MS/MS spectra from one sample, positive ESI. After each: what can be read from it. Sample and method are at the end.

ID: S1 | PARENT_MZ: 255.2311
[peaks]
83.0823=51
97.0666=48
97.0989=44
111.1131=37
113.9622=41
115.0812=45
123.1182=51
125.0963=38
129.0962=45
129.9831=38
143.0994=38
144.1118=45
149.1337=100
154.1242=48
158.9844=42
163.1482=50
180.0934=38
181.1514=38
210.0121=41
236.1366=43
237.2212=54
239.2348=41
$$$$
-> Best ion formula, uncertain: C16H31O2+. A better scan would help confirm this. Much of the strong signal is not assigned to this ion. RT 449 s.

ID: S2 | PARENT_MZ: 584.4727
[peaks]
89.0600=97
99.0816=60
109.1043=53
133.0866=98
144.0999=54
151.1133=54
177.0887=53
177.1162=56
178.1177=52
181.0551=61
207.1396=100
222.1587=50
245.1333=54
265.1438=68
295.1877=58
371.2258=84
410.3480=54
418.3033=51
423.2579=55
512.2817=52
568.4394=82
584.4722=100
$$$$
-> Best ion formula, uncertain: C30H66NO9+. A better scan would help confirm this. RT 449 s.

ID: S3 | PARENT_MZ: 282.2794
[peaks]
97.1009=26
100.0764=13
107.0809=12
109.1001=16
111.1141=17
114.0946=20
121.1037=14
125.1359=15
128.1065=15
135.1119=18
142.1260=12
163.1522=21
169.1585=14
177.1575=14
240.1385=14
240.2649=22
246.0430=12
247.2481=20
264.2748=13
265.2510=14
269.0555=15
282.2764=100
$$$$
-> Fragments with one fitting formula: 169.1585 C11H21O+, 100.0764 C5H10NO+, 97.1009 C7H13+. No formula scored well. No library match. RT 450 s.

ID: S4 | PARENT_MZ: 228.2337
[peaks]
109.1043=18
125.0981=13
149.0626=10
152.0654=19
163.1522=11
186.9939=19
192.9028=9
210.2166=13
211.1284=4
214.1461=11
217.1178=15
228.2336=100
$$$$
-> Best ion formula, uncertain: C14H30NO+. A better scan would help confirm this. Much of the strong signal is not assigned to this ion. RT 451 s.

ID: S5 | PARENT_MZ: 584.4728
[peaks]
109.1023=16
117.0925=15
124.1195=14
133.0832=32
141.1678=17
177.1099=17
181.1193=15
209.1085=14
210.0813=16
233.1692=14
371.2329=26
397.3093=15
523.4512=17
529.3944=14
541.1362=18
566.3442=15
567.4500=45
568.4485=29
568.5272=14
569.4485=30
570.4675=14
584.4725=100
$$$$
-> Best ion formula, uncertain: C30H66NO9+. A better scan would help confirm this. Much of the strong signal is not assigned to this ion. RT 455 s.

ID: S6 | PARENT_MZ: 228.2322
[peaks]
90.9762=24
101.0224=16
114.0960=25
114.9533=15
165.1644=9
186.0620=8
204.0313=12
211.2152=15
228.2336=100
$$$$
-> Best ion formula, uncertain: C14H30NO+. A better scan would help confirm this. RT 455 s.

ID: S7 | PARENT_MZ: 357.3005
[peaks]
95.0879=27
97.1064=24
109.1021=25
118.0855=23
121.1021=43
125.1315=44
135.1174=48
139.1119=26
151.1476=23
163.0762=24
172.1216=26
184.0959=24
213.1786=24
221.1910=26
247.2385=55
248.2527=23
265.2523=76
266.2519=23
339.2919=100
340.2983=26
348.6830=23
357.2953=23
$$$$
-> Composition C21H41O4+; not identified further. RT 457 s.

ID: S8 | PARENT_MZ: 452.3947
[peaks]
89.0597=9
113.1298=3
117.0926=6
125.1360=3
131.1099=3
133.0855=14
134.0930=3
141.1661=3
177.1134=9
178.1136=6
195.1329=3
220.0867=3
239.1517=16
285.2797=5
358.2246=3
378.0995=3
413.2611=3
433.3502=6
435.3691=100 C24H51O6+ loss of NH3
435.4799=4
436.3698=33
452.3957=20 precursor
$$$$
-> Best ion formula, uncertain: C24H54NO6+. A better scan would help confirm this. Confidence 0.71. RT 458 s.
Ranked candidates for C24H50O6 [M+NH4]+: CCCCCCCCCCCCCCOCCOCCOCCOCCOCCO: 0.24 | not listed: 0.76

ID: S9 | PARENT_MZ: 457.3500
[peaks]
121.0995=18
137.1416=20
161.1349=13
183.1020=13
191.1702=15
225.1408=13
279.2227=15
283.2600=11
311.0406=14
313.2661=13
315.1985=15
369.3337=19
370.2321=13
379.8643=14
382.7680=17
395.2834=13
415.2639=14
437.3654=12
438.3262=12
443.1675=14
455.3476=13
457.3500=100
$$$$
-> Best ion formula, uncertain: C24H50NaO6+. Another ion of the same compound would help confirm this. RT 460 s.

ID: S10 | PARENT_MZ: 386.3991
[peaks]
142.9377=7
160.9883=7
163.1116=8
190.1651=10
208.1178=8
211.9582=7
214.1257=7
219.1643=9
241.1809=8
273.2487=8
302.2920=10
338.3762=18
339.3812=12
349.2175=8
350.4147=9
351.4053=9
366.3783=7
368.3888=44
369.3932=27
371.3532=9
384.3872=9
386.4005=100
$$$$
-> Best ion formula, uncertain: C24H52NO2+. RT 465 s.

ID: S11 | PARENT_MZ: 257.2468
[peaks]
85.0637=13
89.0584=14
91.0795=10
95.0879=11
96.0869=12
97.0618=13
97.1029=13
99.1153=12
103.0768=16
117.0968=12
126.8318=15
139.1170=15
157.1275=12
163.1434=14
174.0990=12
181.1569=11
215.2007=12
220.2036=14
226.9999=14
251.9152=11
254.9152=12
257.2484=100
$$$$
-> Composition C16H33O2+; not identified further. A better scan would help confirm this. Much of the strong signal is not assigned to this ion. RT 473 s.

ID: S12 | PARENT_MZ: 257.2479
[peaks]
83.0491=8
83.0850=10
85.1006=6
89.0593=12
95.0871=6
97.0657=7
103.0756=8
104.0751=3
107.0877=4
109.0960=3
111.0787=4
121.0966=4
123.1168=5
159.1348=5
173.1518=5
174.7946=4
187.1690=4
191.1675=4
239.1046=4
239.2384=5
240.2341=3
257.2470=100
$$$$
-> Composition C16H33O2+; not identified further. RT 475 s.

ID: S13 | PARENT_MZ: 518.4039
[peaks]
81.0670=9
95.1014=10
107.0871=18
143.1042=8
171.1019=9 C9H15O3+
189.1112=12 C9H17O4+
209.0816=10 C11H13O4+
227.1274=82 C12H19O4+
228.1286=19
239.2348=9
243.1270=14
245.1386=55 C12H21O5+
246.1418=12
265.2506=9
309.2806=8
313.2745=100 C19H37O3+
314.2762=10
481.3414=10
483.3677=48 C28H51O6+ loss of H2O + NH3
484.3687=10
501.3887=8
503.3976=11
$$$$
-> Best ion formula, uncertain: C28H56NO7+. RT 483 s.

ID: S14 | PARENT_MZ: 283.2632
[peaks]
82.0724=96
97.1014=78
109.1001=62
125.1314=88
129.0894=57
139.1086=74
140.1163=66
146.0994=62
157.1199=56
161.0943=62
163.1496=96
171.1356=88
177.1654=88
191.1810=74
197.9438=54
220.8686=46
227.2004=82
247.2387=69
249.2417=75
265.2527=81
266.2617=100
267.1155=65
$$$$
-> Composition C18H35O2+; not identified further. Much of the strong signal is not assigned to this ion. RT 484 s.

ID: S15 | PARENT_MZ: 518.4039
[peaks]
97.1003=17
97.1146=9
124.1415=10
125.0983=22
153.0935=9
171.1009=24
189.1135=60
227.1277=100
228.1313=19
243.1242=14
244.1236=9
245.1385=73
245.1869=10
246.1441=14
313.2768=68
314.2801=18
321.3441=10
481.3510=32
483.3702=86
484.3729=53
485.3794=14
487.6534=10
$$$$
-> Best ion formula, uncertain: C28H56NO7+. A better scan would help confirm this. RT 485 s.

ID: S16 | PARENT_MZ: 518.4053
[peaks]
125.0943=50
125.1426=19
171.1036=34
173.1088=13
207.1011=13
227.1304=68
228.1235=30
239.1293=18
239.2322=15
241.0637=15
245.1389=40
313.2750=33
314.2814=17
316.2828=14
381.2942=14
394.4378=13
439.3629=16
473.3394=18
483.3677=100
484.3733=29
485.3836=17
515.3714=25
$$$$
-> Best ion formula, uncertain: C28H56NO7+. RT 486 s.

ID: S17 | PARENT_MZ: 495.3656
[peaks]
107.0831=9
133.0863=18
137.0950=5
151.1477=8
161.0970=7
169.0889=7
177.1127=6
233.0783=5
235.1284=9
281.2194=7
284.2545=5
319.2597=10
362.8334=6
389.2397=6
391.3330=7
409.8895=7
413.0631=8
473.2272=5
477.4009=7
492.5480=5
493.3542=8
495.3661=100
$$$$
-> Composition C27H52NaO6+; not identified further. Another ion of the same compound would help confirm this. RT 489 s.

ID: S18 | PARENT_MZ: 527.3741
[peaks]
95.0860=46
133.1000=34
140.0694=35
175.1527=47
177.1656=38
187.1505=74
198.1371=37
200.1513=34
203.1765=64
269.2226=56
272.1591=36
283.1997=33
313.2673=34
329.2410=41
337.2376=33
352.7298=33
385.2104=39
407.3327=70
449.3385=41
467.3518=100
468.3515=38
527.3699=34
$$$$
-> Best ion formula, uncertain: C33H51O5+. A better scan would help confirm this. Much of the strong signal is not assigned to this ion. RT 492 s.

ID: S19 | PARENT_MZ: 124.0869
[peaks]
105.9565=7
107.0603=11 C6H7N2+ loss of NH3
124.0871=100 precursor
$$$$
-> Likely formula C6H9N3 ([M+H]+, ion C6H10N3+). A better scan would help confirm this. Confidence 0.92. RT 529 s.
Ranked candidates for C6H9N3 [M+H]+: 2-amino-4,6-dimethylpyrimidine, Cc1cc(C)nc(N)n1: 0.41 | 2,5-dimethylpyrimidin-4-amine, Cc1ncc(C)c(N)n1: 0.04 | not listed: 0.55

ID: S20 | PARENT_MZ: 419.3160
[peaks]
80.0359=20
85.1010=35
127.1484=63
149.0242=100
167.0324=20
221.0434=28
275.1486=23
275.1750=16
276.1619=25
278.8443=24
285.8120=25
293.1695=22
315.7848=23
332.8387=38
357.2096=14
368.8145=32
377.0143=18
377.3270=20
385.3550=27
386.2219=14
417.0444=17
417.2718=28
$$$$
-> Likely formula C26H42O4 ([M+H]+, ion C26H43O4+). Much of the strong signal is not assigned to this ion. RT 541 s.

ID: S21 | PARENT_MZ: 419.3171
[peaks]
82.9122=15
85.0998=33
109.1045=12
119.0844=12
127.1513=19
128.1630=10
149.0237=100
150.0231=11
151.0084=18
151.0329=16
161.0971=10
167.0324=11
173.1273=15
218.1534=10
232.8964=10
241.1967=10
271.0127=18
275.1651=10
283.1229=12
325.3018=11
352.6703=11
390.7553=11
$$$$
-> Composition C26H43O4+; not identified further. RT 543 s.

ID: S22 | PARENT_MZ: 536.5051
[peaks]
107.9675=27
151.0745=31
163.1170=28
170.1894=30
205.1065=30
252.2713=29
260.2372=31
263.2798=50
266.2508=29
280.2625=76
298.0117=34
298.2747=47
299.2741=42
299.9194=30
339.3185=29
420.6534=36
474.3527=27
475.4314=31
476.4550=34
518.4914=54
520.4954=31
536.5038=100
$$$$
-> Best ion formula, uncertain: C34H66NO3+. RT 559 s.

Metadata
Source: Homo sapiens
MS platform: maXis
Run details: method: C18 reverse phase, ESI positive, maXis; clinical group: psoriasis; extract: ethanol-water (1:1); material: skin swab
Title: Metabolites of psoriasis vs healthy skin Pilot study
